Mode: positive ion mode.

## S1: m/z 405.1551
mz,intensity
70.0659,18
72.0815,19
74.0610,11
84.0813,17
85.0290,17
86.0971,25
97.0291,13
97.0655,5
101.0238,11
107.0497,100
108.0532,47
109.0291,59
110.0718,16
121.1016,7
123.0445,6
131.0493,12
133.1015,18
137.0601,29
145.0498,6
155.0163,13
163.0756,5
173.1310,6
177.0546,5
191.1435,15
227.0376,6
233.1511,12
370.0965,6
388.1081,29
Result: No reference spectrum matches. Formula: undetermined. By mass alone: 133.1015 C10H13+, 123.0445 C7H7O2+, 121.1016 C9H13+, 110.0718 C5H8N3+, 109.0291 C6H5O2+, 107.0497 C7H7O+, 101.0238 C4H5O3+, 97.0655 C6H9O+, 97.0291 C5H5O2+, 86.0971 C5H12N+, 85.0290 C4H5O2+, 84.0813 C5H10N+, 72.0815 C4H10N+, 70.0659 C4H8N+. Retention 337 s.

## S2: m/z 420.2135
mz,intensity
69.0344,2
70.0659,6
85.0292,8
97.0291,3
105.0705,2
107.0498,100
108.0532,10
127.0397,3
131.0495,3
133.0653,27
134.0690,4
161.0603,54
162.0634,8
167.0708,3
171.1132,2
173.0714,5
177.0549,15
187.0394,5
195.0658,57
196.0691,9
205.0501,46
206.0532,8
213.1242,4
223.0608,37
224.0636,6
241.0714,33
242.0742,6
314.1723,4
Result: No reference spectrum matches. Formula: undetermined. By mass alone: 133.0653 C9H9O+, 107.0498 C7H7O+, 85.0292 C4H5O2+, 70.0659 C4H8N+. Retention 353 s.

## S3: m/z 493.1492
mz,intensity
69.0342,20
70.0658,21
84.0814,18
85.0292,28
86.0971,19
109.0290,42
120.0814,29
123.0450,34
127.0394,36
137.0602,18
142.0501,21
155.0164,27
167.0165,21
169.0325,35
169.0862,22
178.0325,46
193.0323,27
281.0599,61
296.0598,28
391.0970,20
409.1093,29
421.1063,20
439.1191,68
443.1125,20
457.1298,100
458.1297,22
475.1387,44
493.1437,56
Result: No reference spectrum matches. Formula: undetermined. Precursor loses 2 H2O to 457.1298, 3 H2O to 439.1191. By mass alone: 127.0394 C6H7O3+, 123.0450 C7H7O2+, 120.0814 C8H10N+, 109.0290 C6H5O2+, 86.0971 C5H12N+, 85.0292 C4H5O2+, 84.0814 C5H10N+, 70.0658 C4H8N+, 69.0342 C4H5O+. Retention 333 s.

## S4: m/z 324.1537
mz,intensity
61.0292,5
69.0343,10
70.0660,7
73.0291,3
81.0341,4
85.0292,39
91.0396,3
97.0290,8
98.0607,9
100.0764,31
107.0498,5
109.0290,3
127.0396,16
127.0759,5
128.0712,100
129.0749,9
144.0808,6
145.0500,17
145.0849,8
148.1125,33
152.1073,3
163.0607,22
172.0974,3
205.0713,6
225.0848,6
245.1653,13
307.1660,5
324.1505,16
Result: Likely formula C13H23N3O5 ([M+Na]+, ion C13H23N3NaO5+). Another ion of the same compound would help confirm this. Retention 343 s.
Fragment ions: 61.0292 C2H5O2+ | 69.0343 C4H5O+ | 70.0660 C4H8N+ | 81.0341 C5H5O+ | 85.0292 C4H5O2+ | 97.0290 C5H5O2+ | 98.0607 C5H8NO+ | 100.0764 C5H10NO+ | 107.0498 C7H7O+ | 127.0396 C6H7O3+ | 127.0759 C7H11O2+ | 128.0712 C6H10NO2+ | 144.0808 C10H10N+ | 145.0500 C6H9O4+ | 148.1125 C10H14N+ | 163.0607 C6H11O5+

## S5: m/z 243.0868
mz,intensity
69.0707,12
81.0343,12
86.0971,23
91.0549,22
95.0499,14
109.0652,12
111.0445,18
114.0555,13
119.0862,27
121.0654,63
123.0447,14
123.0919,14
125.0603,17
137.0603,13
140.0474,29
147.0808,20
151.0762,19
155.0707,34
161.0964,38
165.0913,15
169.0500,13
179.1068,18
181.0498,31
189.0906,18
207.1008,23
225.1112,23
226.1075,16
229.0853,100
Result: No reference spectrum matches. Formula: undetermined. Precursor loses C5H8O4 to 111.0445, C6H10O5 to 81.0343. By mass alone: 155.0707 C8H11O3+, 151.0762 C9H11O2+, 125.0603 C7H9O2+, 123.0919 C7H11N2+, 123.0447 C7H7O2+, 121.0654 C8H9O+, 114.0555 C5H8NO2+, 111.0445 C6H7O2+, 109.0652 C7H9O+, 95.0499 C6H7O+, 91.0549 C7H7+, 81.0343 C5H5O+, 69.0707 C5H9+. Retention 335 s.

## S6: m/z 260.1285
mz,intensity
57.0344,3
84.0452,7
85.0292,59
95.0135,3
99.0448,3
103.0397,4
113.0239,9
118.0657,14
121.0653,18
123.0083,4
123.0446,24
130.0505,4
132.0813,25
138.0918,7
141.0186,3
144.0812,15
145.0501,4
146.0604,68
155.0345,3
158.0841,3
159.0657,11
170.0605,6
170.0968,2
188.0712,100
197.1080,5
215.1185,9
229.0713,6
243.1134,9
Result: Likely formula C15H17NO3 ([M+H]+, ion C15H18NO3+). Retention 348 s.
Fragment ions: 84.0452 C4H6NO+ | 85.0292 C4H5O2+ | 113.0239 C5H5O3+ | 118.0657 C8H8N+ | 121.0653 C8H9O+ | 123.0446 C7H7O2+ | 130.0505 C5H8NO3+ | 132.0813 C9H10N+ | 138.0918 C8H12NO+ | 144.0812 C10H10N+ | 146.0604 C9H8NO+ | 170.0605 C11H8NO+ | 188.0712 C11H10NO2+

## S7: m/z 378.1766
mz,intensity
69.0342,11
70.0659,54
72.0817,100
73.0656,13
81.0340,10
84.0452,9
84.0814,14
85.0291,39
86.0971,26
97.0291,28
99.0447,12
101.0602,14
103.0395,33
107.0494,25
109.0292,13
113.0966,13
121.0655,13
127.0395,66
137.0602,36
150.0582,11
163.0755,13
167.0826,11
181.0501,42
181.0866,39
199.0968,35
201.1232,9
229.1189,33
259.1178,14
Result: Ion formula probably C16H28NO9+. Retention 337 s.
Fragment ions: 69.0342 C4H5O+ | 73.0656 C4H9O+ | 81.0340 C5H5O+ | 85.0291 C4H5O2+ | 97.0291 C5H5O2+ | 99.0447 C5H7O2+ | 101.0602 C5H9O2+ | 103.0395 C4H7O3+ | 107.0494 C7H7O+ | 109.0292 C6H5O2+ | 113.0966 C7H13O+ | 121.0655 C8H9O+ | 127.0395 C6H7O3+ | 137.0602 C8H9O2+ | 163.0755 C10H11O2+ | 181.0501 C9H9O4+ | 181.0866 C10H13O3+ | 199.0968 C10H15O4+

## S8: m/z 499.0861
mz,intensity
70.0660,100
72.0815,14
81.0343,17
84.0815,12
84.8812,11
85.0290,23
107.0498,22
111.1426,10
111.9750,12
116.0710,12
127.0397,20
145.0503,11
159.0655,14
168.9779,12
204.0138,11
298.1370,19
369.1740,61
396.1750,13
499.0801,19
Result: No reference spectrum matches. Formula: undetermined. By mass alone: 145.0503 C6H9O4+, 127.0397 C6H7O3+, 116.0710 C5H10NO2+, 107.0498 C7H7O+, 85.0290 C4H5O2+, 84.0815 C5H10N+, 81.0343 C5H5O+, 72.0815 C4H10N+, 70.0660 C4H8N+. Retention 340 s.

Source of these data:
Source: Cyrtopodium glutiniferum
Mass spectrometer: Q Exactive Plus
Preparation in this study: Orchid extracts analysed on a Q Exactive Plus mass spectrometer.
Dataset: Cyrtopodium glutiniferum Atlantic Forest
